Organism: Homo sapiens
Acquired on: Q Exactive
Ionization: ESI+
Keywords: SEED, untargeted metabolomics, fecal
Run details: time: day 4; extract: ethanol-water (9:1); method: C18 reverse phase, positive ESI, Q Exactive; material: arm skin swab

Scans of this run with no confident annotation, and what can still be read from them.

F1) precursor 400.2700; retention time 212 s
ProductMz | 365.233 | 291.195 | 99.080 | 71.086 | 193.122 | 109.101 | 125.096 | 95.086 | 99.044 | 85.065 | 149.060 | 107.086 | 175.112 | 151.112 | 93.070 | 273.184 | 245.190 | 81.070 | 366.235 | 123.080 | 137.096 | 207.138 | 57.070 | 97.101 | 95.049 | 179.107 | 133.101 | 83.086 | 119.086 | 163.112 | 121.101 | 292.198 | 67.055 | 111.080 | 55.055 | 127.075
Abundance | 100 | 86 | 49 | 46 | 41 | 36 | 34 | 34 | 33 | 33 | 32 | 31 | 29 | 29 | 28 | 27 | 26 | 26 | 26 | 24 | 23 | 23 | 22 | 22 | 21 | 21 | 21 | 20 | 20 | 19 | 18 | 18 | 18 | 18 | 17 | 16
ann | C21H33O5+ | C18H27O3+ | C6H11O+ | C5H11+ | C12H17O2+ | C8H13+ | - | C7H11+ | C5H7O2+ | C5H9O+ | C9H9O2+ | C8H11+ | C12H15O+ | C10H15O+ | C7H9+ | C18H25O2+ | - | C6H9+ | - | - | C9H13O+ | C13H19O2+ | C4H9+ | C7H13+ | C6H7O+ | C11H15O2+ | C10H13+ | C6H11+ | C9H11+ | C11H15O+ | - | - | C5H7+ | C7H11O+ | C4H7+ | C7H11O2+
Interpretation: Ion C21H38NO6+, likely [M+NH4]+ of C21H34O6; structure open.

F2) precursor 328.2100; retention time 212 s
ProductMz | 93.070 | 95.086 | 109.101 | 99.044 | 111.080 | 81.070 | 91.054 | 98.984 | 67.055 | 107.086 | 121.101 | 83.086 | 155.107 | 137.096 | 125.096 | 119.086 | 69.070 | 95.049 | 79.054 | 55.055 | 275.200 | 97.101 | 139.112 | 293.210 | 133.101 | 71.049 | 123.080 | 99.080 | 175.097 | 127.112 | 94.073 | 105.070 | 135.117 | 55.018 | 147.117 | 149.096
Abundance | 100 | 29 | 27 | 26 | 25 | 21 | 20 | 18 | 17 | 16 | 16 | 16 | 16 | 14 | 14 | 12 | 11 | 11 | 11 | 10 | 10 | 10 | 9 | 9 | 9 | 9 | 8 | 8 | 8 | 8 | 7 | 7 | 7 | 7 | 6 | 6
ann | C7H9+ | C7H11+ | C8H13+ | C5H7O2+ | C7H11O+ | C6H9+ | C7H7+ | - | C5H7+ | C8H11+ | - | C6H11+ | C9H15O2+ | C9H13O+ | - | C9H11+ | C5H9+ | C6H7O+ | C6H7+ | C4H7+ | - | C7H13+ | C9H15O+ | - | C10H13+ | C4H7O+ | - | C6H11O+ | C8H15O4+ | C8H15O+ | - | C8H9+ | C10H15+ | C3H3O+ | C11H15+ | C10H13O+
Interpretation: Tentative composition C17H30NO5+.

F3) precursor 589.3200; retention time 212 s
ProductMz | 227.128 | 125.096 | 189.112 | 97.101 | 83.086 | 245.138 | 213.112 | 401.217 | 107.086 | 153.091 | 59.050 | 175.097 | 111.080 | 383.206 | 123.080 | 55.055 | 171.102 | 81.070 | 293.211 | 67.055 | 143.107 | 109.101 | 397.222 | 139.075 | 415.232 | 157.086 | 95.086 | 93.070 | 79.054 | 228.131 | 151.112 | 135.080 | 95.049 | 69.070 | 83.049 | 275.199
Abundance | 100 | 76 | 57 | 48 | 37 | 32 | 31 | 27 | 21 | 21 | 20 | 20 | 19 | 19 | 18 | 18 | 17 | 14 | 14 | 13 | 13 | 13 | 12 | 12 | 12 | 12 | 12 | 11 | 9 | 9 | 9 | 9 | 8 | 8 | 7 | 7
ann | C12H19O4+ | - | C9H17O4+ | C7H13+ | C6H11+ | C12H21O5+ | C11H17O4+ | C20H33O8+ | C8H11+ | C9H13O2+ | C3H7O+ | C8H15O4+ | C7H11O+ | C20H31O7+ | - | C4H7+ | C9H15O3+ | C6H9+ | C18H29O3+ | C5H7+ | C8H15O2+ | C8H13+ | C21H33O7+ | C8H11O2+ | C21H35O8+ | C8H13O3+ | C7H11+ | C7H9+ | C6H7+ | - | C10H15O+ | C9H11O+ | C6H7O+ | C5H9+ | C5H7O+ | C18H27O2+
Interpretation: Tentative composition C29H49O12+.

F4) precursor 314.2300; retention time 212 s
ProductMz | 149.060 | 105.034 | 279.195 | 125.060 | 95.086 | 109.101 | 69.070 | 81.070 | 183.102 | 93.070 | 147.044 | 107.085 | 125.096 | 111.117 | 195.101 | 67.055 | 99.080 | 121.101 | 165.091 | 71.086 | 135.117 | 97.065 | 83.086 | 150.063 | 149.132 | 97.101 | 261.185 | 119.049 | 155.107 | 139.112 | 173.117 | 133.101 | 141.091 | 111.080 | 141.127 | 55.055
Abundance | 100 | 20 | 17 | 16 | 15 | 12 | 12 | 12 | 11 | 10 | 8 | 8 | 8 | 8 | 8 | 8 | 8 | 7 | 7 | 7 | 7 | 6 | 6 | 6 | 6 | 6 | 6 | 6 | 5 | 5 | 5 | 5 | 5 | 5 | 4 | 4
ann | C9H9O2+ | C7H5O+ | C17H27O3+ | C7H9O2+ | C7H11+ | C8H13+ | C5H9+ | C6H9+ | C10H15O3+ | C7H9+ | C9H7O2+ | C8H11+ | - | C8H15+ | - | C5H7+ | C6H11O+ | - | C10H13O2+ | C5H11+ | C10H15+ | C6H9O+ | C6H11+ | - | C11H17+ | C7H13+ | C17H25O2+ | C8H7O+ | C9H15O2+ | C9H15O+ | C9H17O3+ | C10H13+ | C8H13O2+ | C7H11O+ | C9H17O+ | C4H7+
Interpretation: Tentative composition C17H32NO4+. A better scan would help confirm this.

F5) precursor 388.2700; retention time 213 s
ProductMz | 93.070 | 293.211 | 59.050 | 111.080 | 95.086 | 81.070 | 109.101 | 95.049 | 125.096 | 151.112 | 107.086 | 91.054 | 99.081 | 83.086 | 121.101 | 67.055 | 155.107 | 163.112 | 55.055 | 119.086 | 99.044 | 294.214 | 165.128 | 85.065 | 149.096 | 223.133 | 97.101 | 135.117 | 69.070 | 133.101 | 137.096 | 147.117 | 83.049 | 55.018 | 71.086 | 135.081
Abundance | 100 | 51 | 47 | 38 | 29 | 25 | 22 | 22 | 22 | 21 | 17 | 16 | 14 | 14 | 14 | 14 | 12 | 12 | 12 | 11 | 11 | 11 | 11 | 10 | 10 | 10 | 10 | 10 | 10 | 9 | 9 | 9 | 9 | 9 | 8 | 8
ann | C7H9+ | C18H29O3+ | C3H7O+ | C7H11O+ | C7H11+ | C6H9+ | C8H13+ | C6H7O+ | - | C10H15O+ | C8H11+ | C7H7+ | C6H11O+ | C6H11+ | - | C5H7+ | C9H15O2+ | C11H15O+ | C4H7+ | C9H11+ | C5H7O2+ | - | C11H17O+ | C5H9O+ | C10H13O+ | - | C7H13+ | C10H15+ | C5H9+ | C10H13+ | C9H13O+ | C11H15+ | C5H7O+ | C3H3O+ | C5H11+ | C9H11O+
Interpretation: Ion C20H38NO6+, likely [M+NH4]+ of C20H34O6; structure open.

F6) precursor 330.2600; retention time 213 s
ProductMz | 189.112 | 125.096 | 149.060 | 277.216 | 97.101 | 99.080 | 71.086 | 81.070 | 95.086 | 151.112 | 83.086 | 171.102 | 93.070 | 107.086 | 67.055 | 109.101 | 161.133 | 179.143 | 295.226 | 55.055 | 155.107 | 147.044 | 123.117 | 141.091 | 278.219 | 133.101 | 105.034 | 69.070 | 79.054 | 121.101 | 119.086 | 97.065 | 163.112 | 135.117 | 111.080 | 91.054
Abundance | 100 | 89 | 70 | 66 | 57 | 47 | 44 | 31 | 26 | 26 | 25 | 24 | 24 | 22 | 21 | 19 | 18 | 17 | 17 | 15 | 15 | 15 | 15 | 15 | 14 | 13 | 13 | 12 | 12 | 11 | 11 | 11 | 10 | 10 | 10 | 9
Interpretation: Small ions: 123.117 C9H15+, 119.086 C9H11+, 109.101 C8H13+, 107.086 C8H11+, 97.101 C7H13+, 95.086 C7H11+, 93.070 C7H9+, 91.054 C7H7+, 83.086 C6H11+, 81.070 C6H9+, 79.054 C6H7+, 71.086 C5H11+, 69.070 C5H9+, 67.055 C5H7+, 55.055 C4H7+.

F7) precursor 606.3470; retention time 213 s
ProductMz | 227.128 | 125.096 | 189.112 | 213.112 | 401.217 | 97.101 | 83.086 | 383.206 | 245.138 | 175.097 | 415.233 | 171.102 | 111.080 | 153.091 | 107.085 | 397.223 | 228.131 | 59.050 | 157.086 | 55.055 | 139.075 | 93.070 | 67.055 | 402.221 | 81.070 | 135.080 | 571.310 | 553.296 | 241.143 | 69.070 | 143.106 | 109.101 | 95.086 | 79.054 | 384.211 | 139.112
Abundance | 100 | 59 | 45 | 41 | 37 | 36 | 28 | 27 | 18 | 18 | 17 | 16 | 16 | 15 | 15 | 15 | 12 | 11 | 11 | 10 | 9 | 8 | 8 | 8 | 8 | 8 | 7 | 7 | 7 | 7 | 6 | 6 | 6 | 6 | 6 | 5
ann | C12H19O4+ | - | C9H17O4+ | C11H17O4+ | C20H33O8+ | C7H13+ | C6H11+ | C20H31O7+ | C12H21O5+ | C8H15O4+ | C21H35O8+ | C9H15O3+ | C7H11O+ | C9H13O2+ | C8H11+ | C21H33O7+ | - | C3H7O+ | C8H13O3+ | C4H7+ | C8H11O2+ | C7H9+ | C5H7+ | - | C6H9+ | C9H11O+ | C29H47O11+ | - | C13H21O4+ | C5H9+ | C8H15O2+ | C8H13+ | C7H11+ | C6H7+ | - | C9H15O+
Interpretation: Tentative composition C29H52NO12+.

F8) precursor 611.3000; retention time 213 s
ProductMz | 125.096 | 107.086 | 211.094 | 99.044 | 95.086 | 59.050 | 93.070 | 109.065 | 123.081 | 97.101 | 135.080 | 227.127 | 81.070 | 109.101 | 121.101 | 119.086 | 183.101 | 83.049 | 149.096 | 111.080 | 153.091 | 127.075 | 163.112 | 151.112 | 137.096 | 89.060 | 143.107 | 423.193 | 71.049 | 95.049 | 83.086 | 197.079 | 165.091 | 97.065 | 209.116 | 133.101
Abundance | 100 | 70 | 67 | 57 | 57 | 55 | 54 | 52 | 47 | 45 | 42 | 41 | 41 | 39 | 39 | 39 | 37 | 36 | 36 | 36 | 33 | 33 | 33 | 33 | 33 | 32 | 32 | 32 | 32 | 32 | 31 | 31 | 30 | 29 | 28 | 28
ann | - | C8H11+ | C9H16NaO4+ | C5H7O2+ | C7H11+ | C3H7O+ | C7H9+ | C7H9O+ | - | C7H13+ | C9H11O+ | - | C6H9+ | C8H13+ | - | C9H11+ | C10H15O3+ | C5H7O+ | C10H13O+ | C7H11O+ | C9H13O2+ | C7H11O2+ | C11H15O+ | C10H15O+ | C9H13O+ | C4H9O2+ | C8H15O2+ | - | C4H7O+ | C6H7O+ | C6H11+ | C8H14NaO4+ | C10H13O2+ | C6H9O+ | C12H17O3+ | C10H13+
Interpretation: Tentative composition C29H48NaO12+.
